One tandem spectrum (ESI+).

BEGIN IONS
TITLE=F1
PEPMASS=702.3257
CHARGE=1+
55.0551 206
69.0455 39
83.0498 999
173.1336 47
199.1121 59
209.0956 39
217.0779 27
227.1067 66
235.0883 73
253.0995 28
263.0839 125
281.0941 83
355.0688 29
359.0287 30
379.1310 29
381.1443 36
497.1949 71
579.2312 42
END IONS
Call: Low-mass fragments fit 83.0498 C5H7O+, 55.0551 C4H7+. tR 474 s.

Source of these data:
Organism or sample type: Arnoglossum plantagineum
MS platform: Orbitrap Fusion
Study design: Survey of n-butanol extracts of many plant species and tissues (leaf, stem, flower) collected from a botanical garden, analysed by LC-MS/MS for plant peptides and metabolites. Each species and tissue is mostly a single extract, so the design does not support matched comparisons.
Material: stem
Setting: botanical garden, adult live plants
Project: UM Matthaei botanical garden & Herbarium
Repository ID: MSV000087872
